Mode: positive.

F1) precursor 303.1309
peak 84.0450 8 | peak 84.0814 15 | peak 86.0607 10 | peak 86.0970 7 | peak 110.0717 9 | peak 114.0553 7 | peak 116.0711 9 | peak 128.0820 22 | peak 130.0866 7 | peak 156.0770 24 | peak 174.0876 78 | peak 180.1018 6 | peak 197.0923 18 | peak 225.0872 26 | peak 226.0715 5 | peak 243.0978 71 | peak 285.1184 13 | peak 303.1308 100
Tentative composition C14H20N2NaO4+. This spectrum alone may not be enough to confirm it. Retention 0.3 min.

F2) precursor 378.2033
peak 84.0814 8 = C5H10N+ | peak 86.0971 9 = C5H12N+ | peak 100.0762 11 = C5H10NO+ | peak 110.0716 4 = C5H8N3+ | peak 114.0552 5 = C5H8NO2+ | peak 116.0710 78 = C5H10NO2+ | peak 120.0811 33 = C8H10N+ | peak 136.0759 92 = C8H10NO+ | peak 147.0443 12 = C9H7O2+ | peak 215.1391 4 = C10H19N2O3+ | peak 217.1339 8 = C13H17N2O+ | peak 218.1185 6 = C13H16NO2+ | peak 235.1443 5 = C13H19N2O2+ | peak 246.1127 26 = C14H16NO3+ | peak 263.1392 100 = C14H19N2O3+ | peak 279.1341 39 = C14H19N2O4+ (C5H9NO lost) | peak 361.1773 5 = C19H25N2O5+ (NH3 lost) | peak 378.2078 11
[M+H]+ of C19H27N3O5; a weak lead is Val-Tyr-Pro, CC(C)C(N)C(=O)NC(Cc1ccc(O)cc1)C(=O)N1CCCC1C(=O)O or something close to it. Likely class: Carboxylic acids and derivatives. Retention 0.3 min.
Possible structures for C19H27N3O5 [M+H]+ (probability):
- Val-Tyr-Pro, CC(C)C(N)C(=O)NC(Cc1ccc(O)cc1)C(=O)N1CCCC1C(=O)O, p=13%
- NCCCCC(=O)NC(Cc1ccc(O)cc1)C(=O)N1CCCC1C(=O)O (in silico), p=11%
- Tyr-Val-Pro, CC(C)C(NC(=O)C(N)Cc1ccc(O)cc1)C(=O)N1CCCC1C(=O)O, p=7%
- none of these, p=69%

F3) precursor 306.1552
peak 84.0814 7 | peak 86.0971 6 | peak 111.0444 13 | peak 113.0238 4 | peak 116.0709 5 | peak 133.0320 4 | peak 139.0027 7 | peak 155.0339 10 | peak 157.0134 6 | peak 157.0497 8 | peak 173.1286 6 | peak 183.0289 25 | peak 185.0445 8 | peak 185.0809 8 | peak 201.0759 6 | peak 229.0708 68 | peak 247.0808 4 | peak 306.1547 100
Low-mass fragments fit 173.1286 C8H17N2O2+, 157.0497 C7H9O4+, 116.0709 C5H10NO2+, 113.0238 C5H5O3+, 111.0444 C6H7O2+, 86.0971 C5H12N+, 84.0814 C5H10N+. Formula: undetermined. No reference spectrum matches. Retention 0.4 min.

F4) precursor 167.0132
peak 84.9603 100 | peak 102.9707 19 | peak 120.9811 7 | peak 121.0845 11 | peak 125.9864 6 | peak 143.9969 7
Reads as inorganic or metal-containing ion. Retention 0.4 min.

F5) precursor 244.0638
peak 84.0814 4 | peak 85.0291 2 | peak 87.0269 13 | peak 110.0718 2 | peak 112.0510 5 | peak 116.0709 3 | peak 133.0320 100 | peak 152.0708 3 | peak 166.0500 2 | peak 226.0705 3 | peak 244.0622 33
Formula candidates: C10H14NO4S+ 0.79. If right, neutral C10H13NO4S, [M+H]+. Assuming C10H14NO4S+: fragments: 133.0320 C5H9O2S+, 87.0269 C4H7S+, 84.0814 C5H10N+. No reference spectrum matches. Retention 0.4 min.

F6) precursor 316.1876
peak 84.0451 8 = C4H6NO+ | peak 84.0814 17 = C5H10N+ | peak 86.0971 25 = C5H12N+ | peak 100.0762 12 = C5H10NO+ | peak 110.0717 8 = C5H8N3+ | peak 116.0710 68 = C5H10NO2+ | peak 133.0320 39 | peak 171.1126 11 = C8H15N2O2+ | peak 173.1287 26 = C8H17N2O2+ | peak 199.1077 16 = C9H15N2O3+ | peak 199.1446 13 = C10H19N2O2+ | peak 201.1244 8 = C9H17N2O3+ | peak 215.1392 31 = C10H19N2O3+ | peak 217.1186 100 = C9H17N2O4+ (C5H9NO lost) | peak 270.1046 7 | peak 299.1043 22 | peak 299.1608 44 = C14H23N2O5+ (NH3 lost) | peak 316.1873 56 = precursor
Ion C14H26N3O5+, likely [M+H]+ of C14H25N3O5; structure open. Retention 0.4 min.
Possible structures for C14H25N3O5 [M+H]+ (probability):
- Thr-Val-Pro, CC(C)C(NC(=O)C(N)C(C)O)C(=O)N1CCCC1C(=O)O, p=12%
- none of these, p=88%

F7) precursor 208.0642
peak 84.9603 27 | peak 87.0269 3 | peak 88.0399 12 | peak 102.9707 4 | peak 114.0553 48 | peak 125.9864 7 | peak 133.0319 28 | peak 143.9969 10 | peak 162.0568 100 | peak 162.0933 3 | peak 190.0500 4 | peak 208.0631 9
Composition C7H14NO4S+; not identified further. Retention 0.4 min.

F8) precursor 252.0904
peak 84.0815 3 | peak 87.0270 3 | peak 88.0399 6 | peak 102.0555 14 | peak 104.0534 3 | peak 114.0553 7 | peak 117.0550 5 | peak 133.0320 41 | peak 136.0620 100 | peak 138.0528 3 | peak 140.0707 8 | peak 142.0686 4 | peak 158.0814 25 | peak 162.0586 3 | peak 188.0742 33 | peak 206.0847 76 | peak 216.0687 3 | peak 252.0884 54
Losses from the precursor: CH2O2 to 206.0847, CH2O2 + H2O to 188.0742. Low-mass fragments fit 158.0814 C7H12NO3+, 136.0620 C5H6N5+, 114.0553 C5H8NO2+, 102.0555 C4H8NO2+, 88.0399 C3H6NO2+. Possible markers: 136.0620 (protonated adenine). Formula: undetermined. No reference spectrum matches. Retention 0.4 min.

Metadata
Organism: Mus musculus
Acquired on: Q Exactive
Preparation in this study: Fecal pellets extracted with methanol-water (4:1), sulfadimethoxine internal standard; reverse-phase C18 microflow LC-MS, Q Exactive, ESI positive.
Material: feces
Health: healthy
Method: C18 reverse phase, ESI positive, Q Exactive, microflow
Treatment: normal diet (control)
Extract: methanol-water (4:1)
Time: day 4
Title: 09182020 Mouse diet study microflow
